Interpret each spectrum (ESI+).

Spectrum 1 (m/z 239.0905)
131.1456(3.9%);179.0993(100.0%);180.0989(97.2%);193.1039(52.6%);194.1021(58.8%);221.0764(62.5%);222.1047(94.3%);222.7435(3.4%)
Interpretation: Best ion formula, uncertain: C12H15O5+. This scan alone may not settle the call. Some main peaks are unassigned, so the spectrum may be mixed. Elutes at 10.2 min.

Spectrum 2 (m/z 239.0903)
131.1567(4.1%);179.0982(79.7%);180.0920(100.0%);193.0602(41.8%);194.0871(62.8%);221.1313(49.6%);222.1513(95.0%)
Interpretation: Best ion formula, uncertain: C12H15O5+. This scan alone may not settle the call. Some main peaks are unassigned, so the spectrum may be mixed. Elutes at 10.2 min.

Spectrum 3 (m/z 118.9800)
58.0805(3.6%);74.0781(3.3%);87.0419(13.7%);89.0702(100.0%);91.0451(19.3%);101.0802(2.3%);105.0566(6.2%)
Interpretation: Likely inorganic or metal-containing ion. This scan alone may not settle the call. (p = 0.78). Elutes at 10.2 min.

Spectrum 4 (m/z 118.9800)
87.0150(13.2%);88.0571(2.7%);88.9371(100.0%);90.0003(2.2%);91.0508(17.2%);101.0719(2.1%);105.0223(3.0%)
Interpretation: Likely inorganic or metal-containing ion. This scan alone may not settle the call. (p = 0.78). Elutes at 10.2 min.

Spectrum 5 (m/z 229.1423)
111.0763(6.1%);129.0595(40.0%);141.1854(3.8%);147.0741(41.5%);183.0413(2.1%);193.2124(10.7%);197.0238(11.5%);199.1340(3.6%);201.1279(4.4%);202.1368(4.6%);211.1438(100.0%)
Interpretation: Best ion formula, uncertain: C12H21O4+. This scan alone may not settle the call. Some main peaks are unassigned, so the spectrum may be mixed. Elutes at 10.2 min.

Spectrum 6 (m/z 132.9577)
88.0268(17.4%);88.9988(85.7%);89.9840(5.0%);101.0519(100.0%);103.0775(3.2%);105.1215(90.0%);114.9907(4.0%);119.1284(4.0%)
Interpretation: Likely inorganic or metal-containing ion. This scan alone may not settle the call. (p = 0.74). Elutes at 10.2 min.

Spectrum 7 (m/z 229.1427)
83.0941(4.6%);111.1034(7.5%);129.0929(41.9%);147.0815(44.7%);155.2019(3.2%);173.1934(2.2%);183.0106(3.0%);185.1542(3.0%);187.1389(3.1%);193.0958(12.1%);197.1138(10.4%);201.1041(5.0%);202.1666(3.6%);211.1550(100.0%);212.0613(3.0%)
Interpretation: Best ion formula, uncertain: C12H21O4+. This scan alone may not settle the call. Some main peaks are unassigned, so the spectrum may be mixed. Elutes at 10.2 min.

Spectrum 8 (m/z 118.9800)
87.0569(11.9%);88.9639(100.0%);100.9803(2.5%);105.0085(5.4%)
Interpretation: Likely inorganic or metal-containing ion. (p = 0.65). Elutes at 10.2 min.

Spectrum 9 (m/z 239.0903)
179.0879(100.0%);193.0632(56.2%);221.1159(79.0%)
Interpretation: Best ion formula, uncertain: C12H15O5+. This scan alone may not settle the call. Some main peaks are unassigned, so the spectrum may be mixed. Elutes at 10.2 min.

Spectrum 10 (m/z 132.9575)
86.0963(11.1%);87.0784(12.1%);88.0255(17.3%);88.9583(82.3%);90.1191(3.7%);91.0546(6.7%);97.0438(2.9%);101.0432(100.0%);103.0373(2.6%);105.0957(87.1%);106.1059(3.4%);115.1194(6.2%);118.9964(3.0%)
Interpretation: Likely inorganic or metal-containing ion. This scan alone may not settle the call. (p = 0.64). Elutes at 10.2 min.

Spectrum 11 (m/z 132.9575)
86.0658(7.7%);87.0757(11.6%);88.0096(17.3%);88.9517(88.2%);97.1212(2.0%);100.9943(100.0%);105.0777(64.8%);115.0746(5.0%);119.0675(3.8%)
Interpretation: Likely inorganic or metal-containing ion. This scan alone may not settle the call. (p = 0.73). Elutes at 10.2 min.

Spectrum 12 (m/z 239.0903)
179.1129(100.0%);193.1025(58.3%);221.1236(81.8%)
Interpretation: Best ion formula, uncertain: C12H15O5+. This scan alone may not settle the call. Some main peaks are unassigned, so the spectrum may be mixed. Elutes at 10.2 min.

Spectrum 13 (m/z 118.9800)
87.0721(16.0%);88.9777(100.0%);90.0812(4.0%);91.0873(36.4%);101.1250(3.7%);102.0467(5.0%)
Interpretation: Likely inorganic or metal-containing ion. This scan alone may not settle the call. (p = 0.78). Elutes at 10.2 min.

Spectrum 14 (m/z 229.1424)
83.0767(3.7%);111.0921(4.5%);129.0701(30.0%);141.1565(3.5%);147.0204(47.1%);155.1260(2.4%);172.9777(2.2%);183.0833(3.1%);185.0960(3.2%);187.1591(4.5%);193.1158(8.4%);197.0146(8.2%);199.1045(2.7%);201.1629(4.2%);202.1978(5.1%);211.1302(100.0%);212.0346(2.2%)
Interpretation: Best ion formula, uncertain: C12H21O4+. This scan alone may not settle the call. Elutes at 10.2 min.

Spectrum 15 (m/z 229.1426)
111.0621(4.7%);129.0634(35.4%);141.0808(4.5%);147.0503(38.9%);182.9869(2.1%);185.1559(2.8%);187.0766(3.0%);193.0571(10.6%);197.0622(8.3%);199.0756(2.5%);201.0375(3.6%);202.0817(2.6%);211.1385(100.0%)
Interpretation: Best ion formula, uncertain: C12H21O4+. This scan alone may not settle the call. Some main peaks are unassigned, so the spectrum may be mixed. Elutes at 10.2 min.

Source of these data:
Mass spectrometer: LTQ Orbitrap Velos (Thermo Scientific)
Run type: pooled QC
Project: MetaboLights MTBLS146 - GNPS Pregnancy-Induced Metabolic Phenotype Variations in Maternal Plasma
Keywords: Homo sapiens
